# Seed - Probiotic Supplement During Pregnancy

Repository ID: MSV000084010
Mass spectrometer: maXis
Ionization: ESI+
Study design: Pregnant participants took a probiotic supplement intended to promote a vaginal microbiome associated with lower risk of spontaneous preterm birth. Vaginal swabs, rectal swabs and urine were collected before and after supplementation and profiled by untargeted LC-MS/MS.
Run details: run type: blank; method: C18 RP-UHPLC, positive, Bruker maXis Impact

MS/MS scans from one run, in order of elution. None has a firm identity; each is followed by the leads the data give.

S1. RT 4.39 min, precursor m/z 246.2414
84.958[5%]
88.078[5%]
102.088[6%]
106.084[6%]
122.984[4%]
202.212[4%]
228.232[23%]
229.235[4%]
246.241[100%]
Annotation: Best ion formula, uncertain: C14H32NO2+. A better scan would help confirm this.

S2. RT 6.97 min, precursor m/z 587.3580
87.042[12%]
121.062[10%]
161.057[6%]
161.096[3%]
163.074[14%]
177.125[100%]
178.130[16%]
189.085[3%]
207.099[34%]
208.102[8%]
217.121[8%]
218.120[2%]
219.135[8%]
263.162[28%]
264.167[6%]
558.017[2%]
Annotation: Best ion formula, uncertain: C34H51O8+. A better scan would help confirm this. Much of the strong signal is not assigned to this ion.

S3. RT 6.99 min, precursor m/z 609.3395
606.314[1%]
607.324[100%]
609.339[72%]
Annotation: Best ion formula, uncertain: C34H50NaO8+. A better scan would help confirm this.

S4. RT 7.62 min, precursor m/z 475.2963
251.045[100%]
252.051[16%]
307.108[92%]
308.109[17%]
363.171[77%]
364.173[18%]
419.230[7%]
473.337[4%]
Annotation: Assigned ions: 363.171 C20H28O4P+, 307.108 C16H20O4P+, 251.045 C12H12O4P+. [M+H]+ of C28H43O4P; best candidate, uncertain: bis(2,4-ditert-butylphenyl) hydrogen phosphate, CC(C)(C)c1ccc(OP(=O)(O)Oc2ccc(C(C)(C)C)cc2C(C)(C)C)c(C(C)(C)C)c1. Confidence 0.57.
Possible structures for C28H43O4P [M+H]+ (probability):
- 57% bis(2,4-ditert-butylphenyl) hydrogen phosphate, CC(C)(C)c1ccc(OP(=O)(O)Oc2ccc(C(C)(C)C)cc2C(C)(C)C)c(C(C)(C)C)c1
- 43% other

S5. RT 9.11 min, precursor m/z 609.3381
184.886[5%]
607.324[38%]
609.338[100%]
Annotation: Likely siloxane background ion. A better scan would help confirm this. Confidence 0.92.

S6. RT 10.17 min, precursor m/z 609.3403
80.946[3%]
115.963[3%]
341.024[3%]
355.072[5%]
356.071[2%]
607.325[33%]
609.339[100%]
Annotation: Best ion formula, uncertain: C34H50NaO8+. A better scan would help confirm this.

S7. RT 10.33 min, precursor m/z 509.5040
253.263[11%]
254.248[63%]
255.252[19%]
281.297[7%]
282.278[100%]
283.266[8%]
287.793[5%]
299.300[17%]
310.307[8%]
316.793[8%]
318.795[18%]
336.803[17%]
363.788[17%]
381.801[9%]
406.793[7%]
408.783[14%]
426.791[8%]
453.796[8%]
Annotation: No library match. Candidate ion formulas, none certain: C32H65N2O2+, score 0.25.

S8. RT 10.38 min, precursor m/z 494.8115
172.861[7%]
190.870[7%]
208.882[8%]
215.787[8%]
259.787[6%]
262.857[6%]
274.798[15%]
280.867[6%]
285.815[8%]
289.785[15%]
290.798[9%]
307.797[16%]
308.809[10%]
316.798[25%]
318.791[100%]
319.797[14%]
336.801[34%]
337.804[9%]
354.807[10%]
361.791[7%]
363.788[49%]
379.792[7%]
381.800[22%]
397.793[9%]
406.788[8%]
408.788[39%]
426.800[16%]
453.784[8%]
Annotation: Likely inorganic or metal-containing ion. Confidence 0.80.

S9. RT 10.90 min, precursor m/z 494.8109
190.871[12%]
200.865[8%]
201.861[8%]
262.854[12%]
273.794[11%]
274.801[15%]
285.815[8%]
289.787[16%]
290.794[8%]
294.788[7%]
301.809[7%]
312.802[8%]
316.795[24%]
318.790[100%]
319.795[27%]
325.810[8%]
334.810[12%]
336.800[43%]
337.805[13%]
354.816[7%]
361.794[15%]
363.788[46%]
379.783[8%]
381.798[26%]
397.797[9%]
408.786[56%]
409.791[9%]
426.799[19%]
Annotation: Likely inorganic or metal-containing ion. Confidence 0.80.

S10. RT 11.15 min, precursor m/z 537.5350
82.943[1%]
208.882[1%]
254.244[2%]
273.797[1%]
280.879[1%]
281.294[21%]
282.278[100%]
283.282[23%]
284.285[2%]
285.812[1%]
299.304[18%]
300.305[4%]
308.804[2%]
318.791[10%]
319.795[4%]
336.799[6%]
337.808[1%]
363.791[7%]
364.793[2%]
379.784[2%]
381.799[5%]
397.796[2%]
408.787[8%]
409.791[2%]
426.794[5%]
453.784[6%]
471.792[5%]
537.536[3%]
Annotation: Tentatively N-[2-(hexadecanoylamino)ethyl]hexadecanamide, CCCCCCCCCCCCCCCC(=O)NCCNC(=O)CCCCCCCCCCCCCCC or a related isomer (C34H68N2O2, [M+H]+). Class: Fatty Acyls. A better scan would help confirm this. Confidence 0.64.
Possible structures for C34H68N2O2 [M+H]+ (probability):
- 64% N-[2-(hexadecanoylamino)ethyl]hexadecanamide, CCCCCCCCCCCCCCCC(=O)NCCNC(=O)CCCCCCCCCCCCCCC
- 36% other

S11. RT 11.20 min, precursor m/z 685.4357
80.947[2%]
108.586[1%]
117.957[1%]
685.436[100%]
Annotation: Composition C42H63NaO4P+; not identified further. This ion alone may not settle the call.

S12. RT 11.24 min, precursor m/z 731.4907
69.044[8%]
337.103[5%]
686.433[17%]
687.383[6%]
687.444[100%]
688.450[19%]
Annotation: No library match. No confident formula. Losses from the precursor: C2H7N to 686.433.

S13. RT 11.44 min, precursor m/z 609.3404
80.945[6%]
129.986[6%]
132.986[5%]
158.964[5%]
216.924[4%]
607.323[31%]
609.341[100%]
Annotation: Best ion formula, uncertain: C34H50NaO8+. A better scan would help confirm this.

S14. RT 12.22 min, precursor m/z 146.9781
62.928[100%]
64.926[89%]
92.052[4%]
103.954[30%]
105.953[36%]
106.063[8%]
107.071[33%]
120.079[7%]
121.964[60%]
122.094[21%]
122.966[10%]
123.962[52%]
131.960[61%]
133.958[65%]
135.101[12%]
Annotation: Likely inorganic or metal-containing ion. Confidence 0.80.

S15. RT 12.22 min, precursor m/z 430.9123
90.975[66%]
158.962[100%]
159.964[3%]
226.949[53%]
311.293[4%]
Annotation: Likely inorganic or metal-containing ion. Confidence 0.80.
